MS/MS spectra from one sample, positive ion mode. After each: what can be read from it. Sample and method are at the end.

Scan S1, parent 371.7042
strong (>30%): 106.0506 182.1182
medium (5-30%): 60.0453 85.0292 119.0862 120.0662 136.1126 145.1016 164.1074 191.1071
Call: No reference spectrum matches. No formula scored well. Fragments with one fitting formula: 164.1074 C10H14NO+, 145.1016 C11H13+, 136.1126 C9H14N+, 120.0662 C4H10NO3+, 119.0862 C9H11+, 106.0506 C3H8NO3+, 85.0292 C4H5O2+. Observed at 12.2 min.

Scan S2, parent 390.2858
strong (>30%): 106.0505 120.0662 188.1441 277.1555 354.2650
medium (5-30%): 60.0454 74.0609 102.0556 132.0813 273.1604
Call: Likely formula C20H39NO6 ([M+H]+, ion C20H40NO6+). Confidence 0.89. Observed at 12.2 min.
Peak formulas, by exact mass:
354.2650 C20H36NO4+ loss of 2 H2O
188.1441 C13H18N+
132.0813 C9H10N+
120.0662 C4H10NO3+
106.0505 C3H8NO3+
102.0556 C4H8NO2+
74.0609 C3H8NO+
60.0454 C2H6NO+

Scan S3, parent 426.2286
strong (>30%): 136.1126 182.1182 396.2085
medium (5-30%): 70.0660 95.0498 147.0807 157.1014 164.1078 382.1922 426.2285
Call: Ion formula probably C25H32NO5+. Confidence 0.51. Observed at 12.3 min.
Peak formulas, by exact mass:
426.2285 precursor
182.1182 C10H16NO2+
164.1078 C10H14NO+
157.1014 C12H13+
147.0807 C10H11O+
136.1126 C9H14N+
95.0498 C6H7O+
70.0660 C4H8N+

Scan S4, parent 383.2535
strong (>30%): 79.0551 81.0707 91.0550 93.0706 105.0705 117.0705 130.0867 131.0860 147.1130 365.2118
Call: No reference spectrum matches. No formula scored well. Fragments with one fitting formula: 147.1130 C6H15N2O2+, 131.0860 C10H11+, 130.0867 C6H12NO2+, 117.0705 C9H9+, 105.0705 C8H9+, 93.0706 C7H9+, 91.0550 C7H7+, 81.0707 C6H9+. Often a marker: 91.0550 (benzyl or tropylium); isomers are possible. Observed at 12.3 min.

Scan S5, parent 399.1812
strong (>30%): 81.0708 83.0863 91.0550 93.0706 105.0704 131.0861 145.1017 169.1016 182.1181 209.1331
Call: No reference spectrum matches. No formula scored well. Fragments with one fitting formula: 169.1016 C13H13+, 145.1017 C11H13+, 131.0861 C10H11+, 105.0704 C8H9+, 93.0706 C7H9+, 91.0550 C7H7+, 83.0863 C6H11+. Often a marker: 91.0550 (benzyl or tropylium); isomers are possible. Observed at 12.3 min.

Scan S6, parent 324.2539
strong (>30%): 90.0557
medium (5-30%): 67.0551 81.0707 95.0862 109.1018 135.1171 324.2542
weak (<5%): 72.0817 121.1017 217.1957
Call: Likely formula C19H33NO3 ([M+H]+, ion C19H34NO3+). Class: Carboxylic acids and derivatives. Confidence 0.91. Observed at 12.4 min.
Peak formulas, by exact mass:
324.2542 precursor
217.1957 C16H25+
135.1171 C10H15+
121.1017 C9H13+
109.1018 C8H13+
95.0862 C7H11+
90.0557 C3H8NO2+
81.0707 C6H9+
72.0817 C4H10N+
67.0551 C5H7+

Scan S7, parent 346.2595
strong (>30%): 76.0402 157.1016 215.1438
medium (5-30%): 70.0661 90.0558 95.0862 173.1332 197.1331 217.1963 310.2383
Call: Ion formula probably C18H36NO5+. Confidence 0.59. Observed at 12.4 min.
Peak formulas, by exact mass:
310.2383 C18H32NO3+ loss of 2 H2O
217.1963 C16H25+
215.1438 C15H19O+
173.1332 C13H17+
157.1016 C12H13+
95.0862 C7H11+
90.0558 C3H8NO2+
76.0402 C2H6NO2+
70.0661 C4H8N+

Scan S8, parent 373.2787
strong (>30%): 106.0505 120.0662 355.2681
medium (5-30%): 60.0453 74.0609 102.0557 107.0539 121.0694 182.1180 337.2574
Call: Likely formula C20H37NO5 ([M+H]+, ion C20H38NO5+). Class: Carboxylic acids and derivatives. What was isolated is the M+1 isotope of that ion. Confidence 0.91. Observed at 12.4 min.

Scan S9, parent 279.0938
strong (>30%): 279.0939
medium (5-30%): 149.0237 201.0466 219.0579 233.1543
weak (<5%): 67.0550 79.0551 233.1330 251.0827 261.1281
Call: Ion formula probably C18H16OP+. Observed at 12.4 min.

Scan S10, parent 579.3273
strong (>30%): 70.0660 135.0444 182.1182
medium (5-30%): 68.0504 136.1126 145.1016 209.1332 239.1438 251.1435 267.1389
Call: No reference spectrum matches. No formula scored well. Fragments with one fitting formula: 145.1016 C11H13+, 136.1126 C9H14N+. Observed at 12.4 min.

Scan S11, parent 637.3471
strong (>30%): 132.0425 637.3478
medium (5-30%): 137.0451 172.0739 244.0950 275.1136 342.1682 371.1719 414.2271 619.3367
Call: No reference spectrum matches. Candidate ion formulas, none certain: C34H50N2NaO8+, score 0.35. Mass differences fit H2O to 619.3367. Observed at 12.5 min.

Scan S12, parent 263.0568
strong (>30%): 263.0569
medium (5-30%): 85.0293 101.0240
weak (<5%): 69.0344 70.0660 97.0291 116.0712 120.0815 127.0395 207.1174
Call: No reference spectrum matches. No formula scored well. Fragments with one fitting formula: 127.0395 C6H7O3+, 120.0815 C8H10N+, 101.0240 C4H5O3+, 97.0291 C5H5O2+. Observed at 12.7 min.

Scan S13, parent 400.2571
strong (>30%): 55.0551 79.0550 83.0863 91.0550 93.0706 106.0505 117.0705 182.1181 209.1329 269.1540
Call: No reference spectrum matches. No formula scored well. Fragments with one fitting formula: 117.0705 C9H9+, 106.0505 C3H8NO3+, 93.0706 C7H9+, 91.0550 C7H7+, 83.0863 C6H11+, 79.0550 C6H7+. Often a marker: 91.0550 (benzyl or tropylium); isomers are possible. Observed at 12.7 min.

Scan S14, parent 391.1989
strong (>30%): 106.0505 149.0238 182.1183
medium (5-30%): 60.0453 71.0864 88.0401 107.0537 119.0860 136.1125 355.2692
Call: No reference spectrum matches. Candidate ion formulas, none certain: C19H27N4O5+, score 0.15. Fragments with one fitting formula: 136.1125 C9H14N+, 119.0860 C9H11+, 106.0505 C3H8NO3+, 88.0401 C3H6NO2+. Observed at 12.7 min.

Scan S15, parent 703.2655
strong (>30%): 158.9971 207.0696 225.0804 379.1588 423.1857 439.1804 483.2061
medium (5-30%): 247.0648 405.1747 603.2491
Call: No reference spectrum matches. No formula scored well. Mass differences fit C12H20O10 to 379.1588. Observed at 12.8 min.

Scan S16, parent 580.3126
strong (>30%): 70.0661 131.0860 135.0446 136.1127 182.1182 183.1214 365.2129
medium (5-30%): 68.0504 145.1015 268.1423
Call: Ion formula probably C30H46NO10+. Confidence 0.59. Observed at 12.8 min.
Peak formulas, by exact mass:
182.1182 C10H16NO2+
145.1015 C11H13+
136.1127 C9H14N+
135.0446 C8H7O2+
131.0860 C10H11+
70.0661 C4H8N+
68.0504 C4H6N+

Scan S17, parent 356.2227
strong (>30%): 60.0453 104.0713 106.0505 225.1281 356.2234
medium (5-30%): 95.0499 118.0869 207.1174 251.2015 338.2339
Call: Ion formula probably C22H30NO3+. Confidence 0.81. Observed at 12.8 min.
Peak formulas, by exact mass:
356.2234 precursor
251.2015 C16H27O2+
225.1281 C16H17O+
207.1174 C16H15+
118.0869 C5H12NO2+
106.0505 C3H8NO3+
104.0713 C4H10NO2+
95.0499 C6H7O+
60.0453 C2H6NO+

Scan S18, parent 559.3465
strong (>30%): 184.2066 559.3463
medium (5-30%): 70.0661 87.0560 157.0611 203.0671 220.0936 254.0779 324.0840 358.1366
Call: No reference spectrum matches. Candidate ion formulas, none certain: C25H47N6O8+, score 0.23. Fragments with one fitting formula: 157.0611 C6H9N2O3+, 87.0560 C3H7N2O+. Observed at 12.8 min.

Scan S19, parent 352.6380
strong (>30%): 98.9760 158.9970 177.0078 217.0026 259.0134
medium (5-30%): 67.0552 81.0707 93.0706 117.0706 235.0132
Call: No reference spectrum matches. No formula scored well. Fragments with one fitting formula: 117.0706 C9H9+, 93.0706 C7H9+. Observed at 12.8 min.

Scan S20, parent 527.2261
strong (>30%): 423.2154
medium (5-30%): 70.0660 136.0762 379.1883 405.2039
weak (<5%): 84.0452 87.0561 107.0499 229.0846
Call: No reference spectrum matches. No formula scored well. Fragments with one fitting formula: 136.0762 C8H10NO+. Observed at 12.8 min.

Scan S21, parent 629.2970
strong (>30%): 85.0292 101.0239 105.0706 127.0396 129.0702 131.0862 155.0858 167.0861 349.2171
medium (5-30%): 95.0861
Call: Ion formula probably C34H45O11+. Confidence 0.53. Observed at 12.9 min.
Peak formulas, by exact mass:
349.2171 C24H29O2+
167.0861 C13H11+
155.0858 C12H11+
131.0862 C10H11+
129.0702 C10H9+
127.0396 C6H7O3+
105.0706 C8H9+
101.0239 C4H5O3+
95.0861 C7H11+
85.0292 C4H5O2+

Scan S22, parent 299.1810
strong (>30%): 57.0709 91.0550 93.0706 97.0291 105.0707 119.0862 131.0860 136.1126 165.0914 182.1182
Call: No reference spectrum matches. No formula scored well. Fragments with one fitting formula: 136.1126 C9H14N+, 119.0862 C9H11+, 105.0707 C8H9+, 97.0291 C5H5O2+, 93.0706 C7H9+, 91.0550 C7H7+. Often a marker: 91.0550 (benzyl or tropylium); isomers are possible. Observed at 12.9 min.

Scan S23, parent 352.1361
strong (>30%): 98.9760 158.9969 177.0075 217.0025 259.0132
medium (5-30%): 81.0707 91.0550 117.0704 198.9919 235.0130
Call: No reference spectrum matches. No formula scored well. Fragments with one fitting formula: 117.0704 C9H9+, 91.0550 C7H7+, 81.0707 C6H9+. Often a marker: 91.0550 (benzyl or tropylium); isomers are possible. Observed at 12.9 min.

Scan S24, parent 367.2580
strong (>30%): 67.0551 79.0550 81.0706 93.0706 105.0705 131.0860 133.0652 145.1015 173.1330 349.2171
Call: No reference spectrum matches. No formula scored well. Fragments with one fitting formula: 173.1330 C13H17+, 145.1015 C11H13+, 131.0860 C10H11+, 105.0705 C8H9+, 93.0706 C7H9+, 81.0706 C6H9+, 79.0550 C6H7+. Observed at 12.9 min.

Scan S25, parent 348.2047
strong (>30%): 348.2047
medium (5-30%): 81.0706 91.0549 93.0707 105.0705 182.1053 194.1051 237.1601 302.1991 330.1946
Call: The ion is C24H27O2+. What was isolated is the M+1 isotope of that ion. Observed at 13.0 min.

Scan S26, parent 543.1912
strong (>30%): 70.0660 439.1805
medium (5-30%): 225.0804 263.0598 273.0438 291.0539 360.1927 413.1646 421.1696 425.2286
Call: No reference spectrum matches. No formula scored well. Observed at 13.0 min.

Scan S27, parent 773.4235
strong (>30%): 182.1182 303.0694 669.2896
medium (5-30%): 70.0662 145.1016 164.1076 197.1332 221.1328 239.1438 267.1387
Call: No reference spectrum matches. No formula scored well. Fragments with one fitting formula: 164.1076 C10H14NO+, 145.1016 C11H13+. Observed at 13.1 min.

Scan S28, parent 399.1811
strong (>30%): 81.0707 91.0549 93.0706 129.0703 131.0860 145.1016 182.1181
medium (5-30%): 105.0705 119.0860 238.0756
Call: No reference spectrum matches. No formula scored well. Fragments with one fitting formula: 145.1016 C11H13+, 131.0860 C10H11+, 129.0703 C10H9+, 119.0860 C9H11+, 105.0705 C8H9+, 93.0706 C7H9+, 91.0549 C7H7+, 81.0707 C6H9+. Often a marker: 91.0549 (benzyl or tropylium); isomers are possible. Observed at 13.1 min.

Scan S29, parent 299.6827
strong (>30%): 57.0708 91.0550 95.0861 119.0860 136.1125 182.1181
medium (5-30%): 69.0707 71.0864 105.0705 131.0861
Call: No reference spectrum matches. No formula scored well. Fragments with one fitting formula: 95.0861 C7H11+, 91.0550 C7H7+. Often a marker: 91.0550 (benzyl or tropylium); isomers are possible. Observed at 13.1 min.

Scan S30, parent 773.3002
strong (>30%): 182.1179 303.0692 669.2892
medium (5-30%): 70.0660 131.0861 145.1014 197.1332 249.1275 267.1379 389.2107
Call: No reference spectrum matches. No formula scored well. Fragments with one fitting formula: 145.1014 C11H13+, 131.0861 C10H11+. Observed at 13.1 min.

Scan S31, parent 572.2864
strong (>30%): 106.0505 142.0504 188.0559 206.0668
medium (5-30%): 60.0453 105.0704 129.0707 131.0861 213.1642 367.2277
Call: Likely formula C31H41NO9 ([M+H]+, ion C31H42NO9+). Confidence 0.81. Observed at 13.1 min.
Peak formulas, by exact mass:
367.2277 C24H31O3+
213.1642 C16H21+
206.0668 C7H12NO6+
188.0559 C7H10NO5+
142.0504 C6H8NO3+
131.0861 C10H11+
129.0707 C10H9+
106.0505 C3H8NO3+
105.0704 C8H9+
60.0453 C2H6NO+

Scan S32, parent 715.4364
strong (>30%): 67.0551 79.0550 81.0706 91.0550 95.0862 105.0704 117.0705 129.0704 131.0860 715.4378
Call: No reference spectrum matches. Candidate ion formulas, none certain: C48H59O5+, score 0.10. Fragments with one fitting formula: 131.0860 C10H11+, 129.0704 C10H9+, 117.0705 C9H9+, 105.0704 C8H9+, 95.0862 C7H11+, 91.0550 C7H7+, 81.0706 C6H9+, 79.0550 C6H7+. Often a marker: 91.0550 (benzyl or tropylium); isomers are possible. Observed at 13.3 min.

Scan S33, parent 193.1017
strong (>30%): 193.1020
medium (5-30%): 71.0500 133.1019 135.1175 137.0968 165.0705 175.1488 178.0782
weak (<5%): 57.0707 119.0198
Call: The ion is C15H13+. Observed at 13.3 min.

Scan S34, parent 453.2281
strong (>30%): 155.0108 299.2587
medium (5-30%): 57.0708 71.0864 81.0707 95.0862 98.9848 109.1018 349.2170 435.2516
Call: Ion formula probably C27H33O6+. This scan alone may not settle the call. Much of the strong signal is not assigned to this ion. Observed at 13.3 min.

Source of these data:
Source: Bacillus amyloliquefaciens
Mass spectrometer: Q Exactive
Preparation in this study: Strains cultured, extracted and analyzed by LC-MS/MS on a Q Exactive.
Strain: GZYCT-4
Data set: Tiny Earth JGI strains Batch 1
Repository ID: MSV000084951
